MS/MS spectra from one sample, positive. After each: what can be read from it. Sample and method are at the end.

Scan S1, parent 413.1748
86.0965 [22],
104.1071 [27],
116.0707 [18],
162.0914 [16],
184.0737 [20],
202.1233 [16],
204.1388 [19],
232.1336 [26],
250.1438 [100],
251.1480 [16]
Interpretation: By mass alone: 116.0707 C5H10NO2+, 104.1071 C5H14NO+, 86.0965 C5H12N+. Tentative formulas, best first: C19H29N2O6S+ (97% of fragment height). Elutes at 2.6 min.

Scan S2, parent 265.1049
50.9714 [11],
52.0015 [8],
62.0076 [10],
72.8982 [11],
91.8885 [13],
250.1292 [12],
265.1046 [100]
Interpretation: Ion formula C12H18NaO5+; adduct and structure open. Another ion of the same compound would help confirm this. Elutes at 3.2 min.

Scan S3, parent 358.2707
72.0811 [6] (C4H10N+),
85.0286 [4] (C4H5O2+),
86.0966 [100] (C5H12N+),
87.0998 [4],
132.1022 [4] (C6H14NO2+),
151.0755 [32] (C9H11O2+),
199.1810 [45] (C11H23N2O+),
200.1846 [4],
227.1754 [17] (C12H23N2O2+),
245.1863 [7] (C12H25N2O3+)
Interpretation: Likely formula C18H35N3O4 ([M+H]+, ion C18H36N3O4+). Elutes at 2.9 min.
Structure candidates for C18H35N3O4 [M+H]+, most likely first: Leu-leu-leu, CC(C)CC(N)C(=O)NC(CC(C)C)C(=O)NC(CC(C)C)C(=O)O 15%; Ile-Ile-Ile, CCC(C)C(N)C(=O)NC(C(=O)NC(C(=O)O)C(C)CC)C(C)CC 4%; other 81%

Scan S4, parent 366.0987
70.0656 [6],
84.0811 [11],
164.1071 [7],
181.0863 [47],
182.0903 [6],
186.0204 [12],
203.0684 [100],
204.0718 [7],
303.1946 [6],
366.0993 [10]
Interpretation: By mass alone: 84.0811 C5H10N+, 70.0656 C4H8N+. Elutes at 3.0 min.

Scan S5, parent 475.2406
70.0655 [18] (C4H8N+),
84.0809 [15] (C5H10N+),
86.0966 [70] (C5H12N+),
116.0708 [18] (C5H10NO2+),
120.0811 [19] (C8H10N+),
125.0714 [36] (C6H9N2O+),
153.0662 [11] (C7H9N2O2+),
195.0771 [100] (C9H11N2O3+),
201.1240 [42] (C9H17N2O3+),
247.1286 [20] (C10H19N2O5+)
Interpretation: Likely formula C20H34N4O9 ([M+H]+, ion C20H35N4O9+). Class: Polypeptides. A better scan would help confirm this. Elutes at 2.7 min.

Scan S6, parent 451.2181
70.0655 [37] (C4H8N+),
84.0810 [36] (C5H10N+),
86.0966 [75] (C5H12N+),
116.0710 [20] (C5H10NO2+),
120.0810 [100] (C8H10N+),
201.1238 [14] (C9H17N2O3+),
223.1079 [16] (C11H15N2O3+),
235.1080 [14] (C12H15N2O3+),
263.1029 [13] (C13H15N2O4+),
265.1554 [24]
Interpretation: Likely formula C19H32N4O7 ([M+Na]+, ion C19H32N4NaO7+). Another ion of the same compound would help confirm this. Elutes at 2.4 min.

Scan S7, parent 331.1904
91.8881 [10],
187.1119 [10] (C13H15O+),
209.1330 [11] (C16H17+),
211.1122 [50] (C15H15O+),
249.1642 [14] (C19H21+ loss of CH6O4),
267.1745 [100] (C19H23O+ loss of CH2O2 + H2O),
268.1777 [19],
285.1847 [38] (C19H25O2+ loss of CH2O2),
286.1882 [10],
331.1902 [9] (C20H27O4+ precursor)
Interpretation: [M+H]+ of C20H26O4; a weak lead is 15-Hydroxy-7-oxodehydroabietic acid, CC(C)(O)c1ccc2c(c1)C(=O)CC1C(C)(C(=O)O)CCCC21C or something close to it. Elutes at 3.5 min.
Structure candidates for C20H26O4 [M+H]+, most likely first: 15-Hydroxy-7-oxodehydroabietic acid, CC(C)(O)c1ccc2c(c1)C(=O)CC1C(C)(C(=O)O)CCCC21C 23%; C=C(CO)c1ccc2c(c1)C(O)CC1C(C)(C(=O)O)CCCC21C 12%; other 65%

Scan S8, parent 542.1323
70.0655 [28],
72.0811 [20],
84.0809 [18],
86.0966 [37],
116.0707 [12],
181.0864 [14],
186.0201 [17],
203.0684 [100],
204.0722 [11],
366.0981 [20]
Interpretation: Losses from the precursor: C6H8O6 to 366.0981. By mass alone: 116.0707 C5H10NO2+, 86.0966 C5H12N+, 84.0809 C5H10N+, 72.0811 C4H10N+, 70.0655 C4H8N+. Elutes at 2.6 min.

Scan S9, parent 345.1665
85.0286 [13] (C4H5O2+),
86.0966 [100] (C5H12N+),
95.0857 [12] (C7H11+),
98.0601 [11] (C5H8NO+),
132.1024 [21] (C6H14NO2+),
199.1811 [35] (C11H23N2O+),
215.1395 [11] (C10H19N2O3+),
227.1754 [12] (C12H23N2O2+),
257.1495 [14] (C12H21N2O4+ loss of C3H4O3),
328.2238 [8]
Interpretation: Ion formula probably C15H25N2O7+. Elutes at 2.8 min.

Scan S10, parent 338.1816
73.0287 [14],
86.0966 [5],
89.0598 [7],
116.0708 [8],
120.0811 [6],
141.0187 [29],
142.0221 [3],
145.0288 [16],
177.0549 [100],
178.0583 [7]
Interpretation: By mass alone: 120.0811 C8H10N+, 116.0708 C5H10NO2+, 89.0598 C4H9O2+, 73.0287 C3H5O2+. Elutes at 2.8 min.

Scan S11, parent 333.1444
229.0975 [20] (C13H13N2O2+),
240.0894 [14] (C14H12N2O2+•),
241.0972 [74] (C14H13N2O2+ loss of C3H8O3),
251.1796 [14],
255.0647 [35] (C15H11O4+ loss of C2H10N2O),
283.1082 [100] (C16H15N2O3+ loss of CH6O2),
284.1111 [16],
301.1183 [39] (C16H17N2O4+ loss of CH4O),
315.1961 [14],
333.1424 [22] (C17H21N2O5+ precursor)
Interpretation: Likely formula C17H20N2O5 ([M+H]+, ion C17H21N2O5+). A better scan would help confirm this. Elutes at 3.2 min.

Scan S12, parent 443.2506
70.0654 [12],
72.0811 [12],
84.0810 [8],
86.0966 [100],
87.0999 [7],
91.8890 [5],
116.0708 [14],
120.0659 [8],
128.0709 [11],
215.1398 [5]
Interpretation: By mass alone: 128.0709 C6H10NO2+, 120.0659 C4H10NO3+, 116.0708 C5H10NO2+, 86.0966 C5H12N+, 84.0810 C5H10N+, 72.0811 C4H10N+, 70.0654 C4H8N+. Tentative formulas, best first: C20H35N4O7+ (91% of fragment height). Elutes at 2.5 min.

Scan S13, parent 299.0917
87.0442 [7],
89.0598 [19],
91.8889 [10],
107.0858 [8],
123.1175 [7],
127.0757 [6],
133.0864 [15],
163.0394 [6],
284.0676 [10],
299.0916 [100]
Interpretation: Ion formula probably C17H15O5+. Elutes at 3.7 min.

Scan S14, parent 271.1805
90.9766 [2],
129.0963 [1],
167.0859 [1] (C13H11+),
187.9888 [1],
215.1301 [2] (C14H17NO+•),
243.1489 [1] (C15H19N2O+ loss of C2H4),
256.1575 [7] (C16H20N2O+•),
257.1603 [2],
262.1609 [1],
271.1806 [100] (C17H23N2O+ precursor)
Interpretation: Ion formula probably C17H23N2O+. Elutes at 3.5 min.

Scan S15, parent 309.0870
80.9480 [3],
199.1484 [4],
206.0845 [4],
244.1142 [3],
257.2701 [3],
263.0816 [79] (C16H11N2O2+ loss of CH2O2),
264.0846 [18],
281.0922 [46] (C16H13N2O3+ loss of CO),
282.0951 [7],
309.0870 [100] (C17H13N2O4+ precursor)
Interpretation: [M+H]+ of C17H12N2O4, probably Flazin, O=C(O)c1cc2c([nH]c3ccccc32)c(-c2ccc(CO)o2)n1. Elutes at 3.5 min.
Structure candidates for C17H12N2O4 [M+H]+, most likely first: Flazin, O=C(O)c1cc2c([nH]c3ccccc32)c(-c2ccc(CO)o2)n1 74%; other 26%

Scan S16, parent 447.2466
70.0655 [14] (C4H8N+),
72.0811 [6] (C4H10N+),
84.0809 [15] (C5H10N+),
86.0965 [100] (C5H12N+),
87.0999 [7],
116.0708 [11] (C5H10NO2+),
155.1181 [6] (C8H15N2O+),
201.1239 [40] (C9H17N2O3+),
219.1340 [18] (C9H19N2O4+),
229.1184 [14] (C10H17N2O4+)
Interpretation: [M+H]+ of C19H34N4O8; a weak lead is Asp-Leu-Leu-Ser, CC(C)CC(NC(=O)C(N)CC(=O)O)C(=O)NC(CC(C)C)C(=O)NC(CO)C(=O)O or something close to it. Class: Polypeptides. Elutes at 2.3 min.

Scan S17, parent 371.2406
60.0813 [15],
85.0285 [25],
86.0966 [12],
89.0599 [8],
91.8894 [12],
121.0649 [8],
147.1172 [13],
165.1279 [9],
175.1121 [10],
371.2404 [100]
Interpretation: By mass alone: 165.1279 C11H17O+, 147.1172 C11H15+, 89.0599 C4H9O2+, 86.0966 C5H12N+, 85.0285 C4H5O2+, 60.0813 C3H10N+. Elutes at 3.2 min.

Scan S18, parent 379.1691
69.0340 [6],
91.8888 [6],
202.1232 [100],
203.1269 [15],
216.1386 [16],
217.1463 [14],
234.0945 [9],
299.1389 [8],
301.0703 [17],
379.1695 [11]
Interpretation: By mass alone: 69.0340 C4H5O+. Tentative formulas, best first: C19H27N2O4S+ (70% of fragment height). Elutes at 3.4 min.

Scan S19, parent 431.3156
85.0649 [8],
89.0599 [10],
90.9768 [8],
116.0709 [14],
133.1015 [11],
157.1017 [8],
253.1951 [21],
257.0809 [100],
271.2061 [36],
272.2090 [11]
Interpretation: Likely formula C27H42O4 ([M+H]+, ion C27H43O4+). Much of the strong signal is not assigned to this ion. Elutes at 3.6 min.

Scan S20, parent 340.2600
70.0655 [10] (C4H8N+),
86.0966 [19] (C5H12N+),
96.0809 [24] (C6H10N+),
114.0917 [29] (C6H12NO+),
116.0709 [11] (C5H10NO2+),
209.1653 [51] (C12H21N2O+),
227.1754 [26] (C12H23N2O2+),
322.2491 [100] (C18H32N3O2+ loss of H2O),
323.2526 [22],
340.2598 [77] (C18H34N3O3+ precursor)
Interpretation: [M+H]+ of C18H33N3O3, probably O=C1CCCCCNC(=O)CCCCCNC(=O)CCCCCN1. Class: Lactams. Elutes at 2.4 min.
Structure candidates for C18H33N3O3 [M+H]+, most likely first: O=C1CCCCCNC(=O)CCCCCNC(=O)CCCCCN1 72%; other 28%

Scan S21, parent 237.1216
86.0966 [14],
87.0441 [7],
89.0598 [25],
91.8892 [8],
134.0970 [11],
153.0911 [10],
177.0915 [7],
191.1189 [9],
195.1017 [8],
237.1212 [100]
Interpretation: By mass alone: 89.0598 C4H9O2+, 87.0441 C4H7O2+, 86.0966 C5H12N+. Elutes at 2.6 min.

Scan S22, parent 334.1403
84.0809 [17] (C5H10N+),
86.0966 [22] (C5H12N+),
99.0554 [12] (C4H7N2O+),
120.0810 [100] (C8H10N+),
125.0963 [25] (C8H13O+),
166.0866 [27] (C9H12NO2+),
169.0609 [25] (C7H9N2O3+),
203.0821 [21] (C11H11N2O2+),
245.0919 [53] (C13H13N2O3+ loss of C3H7NO2),
318.1816 [17]
Interpretation: Likely formula C16H19N3O5 ([M+H]+, ion C16H20N3O5+). Elutes at 2.5 min.

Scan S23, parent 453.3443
70.0655 [36] (C4H8N+),
84.0809 [36] (C5H10N+),
114.0917 [26] (C6H12NO+),
147.0444 [69] (C9H7O2+),
163.0392 [27] (C9H7O3+),
204.1023 [100] (C12H14NO2+),
308.1970 [25] (C16H26N3O3+),
322.2495 [27] (C18H32N3O2+),
435.3339 [28] (C24H43N4O3+ loss of H2O),
453.3445 [38] (C24H45N4O4+ precursor)
Interpretation: [M+H]+ of C24H44N4O4, probably O=C1CCCCCNC(=O)CCCCCNC(=O)CCCCCNC(=O)CCCCCN1. A better scan would help confirm this. Elutes at 2.7 min.
Structure candidates for C24H44N4O4 [M+H]+, most likely first: O=C1CCCCCNC(=O)CCCCCNC(=O)CCCCCNC(=O)CCCCCN1 71%; other 29%

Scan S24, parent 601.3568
70.0654 [28] (C4H8N+),
72.0811 [18] (C4H10N+),
74.0604 [9] (C3H8NO+),
84.0810 [8] (C5H10N+),
116.0710 [10] (C5H10NO2+),
209.0926 [6] (C10H13N2O3+),
213.1237 [100] (C10H17N2O3+),
214.1273 [13],
227.1033 [10],
326.1703 [5]
Interpretation: Ion formula probably C27H49N6O9+. Elutes at 2.2 min.

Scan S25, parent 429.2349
70.0655 [57] (C4H8N+),
72.0811 [100] (C4H10N+),
84.0809 [31] (C5H10N+),
86.0966 [95] (C5H12N+),
116.0709 [97] (C5H10NO2+),
187.1082 [92] (C8H15N2O3+),
215.1029 [82] (C9H15N2O4+),
215.1395 [36] (C10H19N2O3+),
245.0919 [39],
269.1497 [23] (C13H21N2O4+)
Interpretation: Likely formula C19H32N4O7 ([M+H]+, ion C19H33N4O7+). Elutes at 2.3 min.

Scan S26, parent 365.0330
84.0810 [4],
111.0809 [4],
123.0810 [6],
139.0758 [5],
231.1236 [5],
251.1390 [6],
270.0529 [8],
285.0760 [100] (C16H13O5+ loss of SO3),
286.0790 [17],
365.0328 [7] (C16H13O8S+ precursor)
Interpretation: Likely formula C16H12O8S ([M+H]+, ion C16H13O8S+). Elutes at 3.0 min.

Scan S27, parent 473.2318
60.0812 [14] (C3H10N+),
84.0809 [15] (C5H10N+),
85.0285 [100] (C4H5O2+),
93.0700 [21] (C7H9+),
116.0708 [34] (C5H10NO2+),
121.1014 [17] (C9H13+),
130.0865 [15] (C6H12NO2+),
251.1278 [22] (C14H19O4+),
299.0550 [32],
473.2333 [20] (C22H37N2O7S+ precursor)
Interpretation: Ion formula probably C22H37N2O7S+. Elutes at 3.1 min.
Structure candidates for C22H36N2O7S [M+H]+, most likely first: CCC=CCC=CC(CC(=O)OC(CC(=O)[O-])C[N+](C)(C)C)SCC(NC(C)=O)C(=O)O (in silico) 13%; other 87%

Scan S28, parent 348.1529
70.0655 [31] (C4H8N+),
84.0810 [30] (C5H10N+),
86.0966 [28] (C5H12N+),
116.0709 [19] (C5H10NO2+),
120.0811 [22] (C8H10N+),
138.0532 [36] (C5H9NNaO2+),
250.1555 [26] (C13H20N3O2+ loss of C2H3NaO3),
251.1003 [26] (C10H16N2NaO4+ loss of C5H7NO),
332.1270 [46],
348.1534 [100] (C15H23N3NaO5+ precursor)
Interpretation: Ion formula C15H23N3NaO5+; adduct and structure open. Class: Carboxylic acids and derivatives. Another ion of the same compound would help confirm this. Elutes at 2.3 min.

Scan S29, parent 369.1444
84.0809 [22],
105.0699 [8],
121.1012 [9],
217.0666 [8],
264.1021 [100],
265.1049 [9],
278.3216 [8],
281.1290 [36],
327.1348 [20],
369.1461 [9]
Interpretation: Losses from the precursor: C2H2O to 327.1348. By mass alone: 121.1012 C9H13+, 105.0699 C8H9+, 84.0809 C5H10N+. Elutes at 3.5 min.

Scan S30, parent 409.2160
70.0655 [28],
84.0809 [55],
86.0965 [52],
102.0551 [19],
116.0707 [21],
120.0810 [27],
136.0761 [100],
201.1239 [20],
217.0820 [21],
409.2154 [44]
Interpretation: By mass alone: 136.0761 C8H10NO+, 120.0810 C8H10N+, 116.0707 C5H10NO2+, 102.0551 C4H8NO2+, 86.0965 C5H12N+, 84.0809 C5H10N+, 70.0655 C4H8N+. Elutes at 2.2 min.

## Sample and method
Organism: Mus musculus
Mass spectrometer: Q Exactive
This injection: treatment: mono-colonized with Paraprevotella xylaniphila; material: feces
Study: Mono-Colonized GF Reporter Mice
Tags: Germ-free, Mouse
Repository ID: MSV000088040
